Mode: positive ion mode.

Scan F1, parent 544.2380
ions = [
    (118.0852,59,"C5H12NO2+"),
    (130.0672,189),
    (132.0819,197),
    (136.0793,63),
    (159.0927,1000,"C10H11N2+"),
    (160.0943,68),
    (170.0618,116),
    (187.0874,177,"C11H11N2O+"),
    (199.0723,56,"C8H11N2O4+"),
    (200.1396,64,"C9H18N3O2+"),
    (227.0695,55,"C14H11O3+"),
    (274.1183,61,"C14H16N3O3+"),
    (284.1039,79),
    (301.1487,247,"C12H21N4O5+"),
    (318.1799,54,"C17H24N3O3+"),
    (385.1452,114),
    (395.1322,146,"C20H19N4O5+"),
    (413.1502,124,"C25H21N2O4+")
]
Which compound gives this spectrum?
C26H34N5O8+; most likely C26H33N5O8 as [M+H]+. No structure assigned. Retention 247 s.

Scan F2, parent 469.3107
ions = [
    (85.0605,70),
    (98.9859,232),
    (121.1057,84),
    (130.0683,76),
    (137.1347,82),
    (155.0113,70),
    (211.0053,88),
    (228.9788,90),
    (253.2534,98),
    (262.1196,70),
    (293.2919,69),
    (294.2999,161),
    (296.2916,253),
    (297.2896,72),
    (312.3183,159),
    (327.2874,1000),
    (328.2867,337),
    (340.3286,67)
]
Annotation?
Tentative composition C22H47NO7P+. What was isolated is the M+1 isotope of that ion. Retention 420 s.

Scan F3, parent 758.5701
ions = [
    (138.0572,89),
    (146.9811,21),
    (168.0671,45),
    (184.0745,1000),
    (185.0772,75),
    (186.0769,31),
    (204.0874,89,"C8H14NO5+"),
    (264.2698,104,"C18H34N+"),
    (265.2704,38),
    (274.0920,103),
    (366.1396,61),
    (502.4956,35),
    (520.5059,59,"C34H66NO2+"),
    (758.5658,35,"precursor")
]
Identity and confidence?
Tentative composition C42H81NO8P+. Retention 484 s.

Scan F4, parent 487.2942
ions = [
    (133.1007,49,"C10H13+"),
    (137.0953,41,"C9H13O+"),
    (141.0684,38),
    (185.0822,70),
    (221.1136,39),
    (241.1374,37),
    (263.0486,415),
    (264.0498,90),
    (319.1083,867,"C17H20O4P+"),
    (319.2266,49),
    (320.1115,146),
    (337.1173,89),
    (375.1685,1000,"C21H28O4P+"),
    (376.1687,318),
    (393.1806,63),
    (402.3033,37),
    (431.2205,45),
    (432.2451,39)
]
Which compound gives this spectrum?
Tentatively CC(C)(C)c1cc2c(c(C(C)(C)C)c1)OP(=O)(O)Oc1c(cc(C(C)(C)C)cc1C(C)(C)C)C2 (C29H43O4P, [M+H]+). Retention 495 s.
Candidates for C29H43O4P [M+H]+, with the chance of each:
- CC(C)(C)c1cc2c(c(C(C)(C)C)c1)OP(=O)(O)Oc1c(cc(C(C)(C)C)cc1C(C)(C)C)C2 (0.54)
- none of these (0.46)

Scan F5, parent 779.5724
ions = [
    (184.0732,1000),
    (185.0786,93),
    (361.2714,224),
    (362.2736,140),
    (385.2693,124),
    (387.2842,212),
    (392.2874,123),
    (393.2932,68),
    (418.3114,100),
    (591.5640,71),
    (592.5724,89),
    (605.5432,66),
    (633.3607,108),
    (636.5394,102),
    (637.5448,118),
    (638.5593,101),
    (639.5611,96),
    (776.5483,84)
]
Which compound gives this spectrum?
Tentative composition C45H81NO7P+. What was isolated is the M+1 isotope of that ion. Retention 495 s.

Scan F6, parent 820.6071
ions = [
    (146.9809,93),
    (164.9921,58),
    (184.0730,1000,"C5H15NO4P+"),
    (287.2800,81),
    (387.2037,56),
    (560.3881,50,"C26H59NO9P+"),
    (562.4077,61),
    (635.5462,120),
    (729.5082,64),
    (759.5297,132),
    (760.5144,70),
    (760.5590,69),
    (761.5500,152),
    (817.6827,60),
    (818.5942,88),
    (820.6080,131,"precursor")
]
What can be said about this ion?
Tentatively the lipid PC 36:1;O2 (C44H86NO10P, [M+H]+). Retention 632 s.

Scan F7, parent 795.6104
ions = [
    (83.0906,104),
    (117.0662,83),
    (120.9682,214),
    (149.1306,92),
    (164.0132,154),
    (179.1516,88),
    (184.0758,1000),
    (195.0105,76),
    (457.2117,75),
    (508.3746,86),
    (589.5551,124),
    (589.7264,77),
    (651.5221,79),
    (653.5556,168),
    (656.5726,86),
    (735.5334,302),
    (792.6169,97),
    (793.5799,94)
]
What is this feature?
Tentative composition C46H85NO7P+. What was isolated is the M+1 isotope of that ion. Retention 696 s.

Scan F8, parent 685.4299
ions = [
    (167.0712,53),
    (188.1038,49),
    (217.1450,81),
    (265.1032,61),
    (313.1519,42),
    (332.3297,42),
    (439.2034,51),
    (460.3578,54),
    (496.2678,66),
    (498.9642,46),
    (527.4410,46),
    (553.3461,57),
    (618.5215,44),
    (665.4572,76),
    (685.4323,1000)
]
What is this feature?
Tentative composition C42H63NaO4P+. A better scan would help confirm this. Retention 781 s.

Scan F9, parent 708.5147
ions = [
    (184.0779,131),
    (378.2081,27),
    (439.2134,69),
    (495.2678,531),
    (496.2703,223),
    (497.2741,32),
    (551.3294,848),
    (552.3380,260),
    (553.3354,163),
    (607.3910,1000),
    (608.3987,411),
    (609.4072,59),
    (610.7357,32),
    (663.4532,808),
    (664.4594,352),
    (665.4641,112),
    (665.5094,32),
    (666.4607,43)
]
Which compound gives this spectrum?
Losses from the precursor: C2H7N to 663.4532. Candidate ion formulas, none certain: C37H75NO9P+ (score 0.35, explains 86%). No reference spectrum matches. Retention 784 s.

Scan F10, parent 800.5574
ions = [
    (135.1182,57),
    (139.0769,59),
    (146.9817,94),
    (164.0093,85,"C4H7NO4P+"),
    (184.0741,1000),
    (185.0752,132),
    (223.0941,51,"C12H15O4+"),
    (418.3063,50),
    (495.2886,50),
    (613.5482,58),
    (655.5677,71,"C43H75O4+"),
    (743.4949,55,"C44H72O7P+"),
    (757.5093,104,"C45H74O7P+"),
    (797.5394,60),
    (797.6190,56),
    (798.5275,134),
    (798.6353,79),
    (800.5602,96,"precursor")
]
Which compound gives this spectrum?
Tentative composition C47H79NO7P+. A better scan would help confirm this. Retention 789 s.

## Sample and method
Species: Homo sapiens
Instrument: maXis
Preparation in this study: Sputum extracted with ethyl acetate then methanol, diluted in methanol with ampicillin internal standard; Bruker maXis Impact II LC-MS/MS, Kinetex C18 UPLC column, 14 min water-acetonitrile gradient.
Sample: extract: ethyl acetate and methanol; method: Bruker maXis Impact II, C18 reversed-phase LC-MS/MS; material: sputum; clinical group: cystic fibrosis
Title: Longitudinal CF Sputum Samples
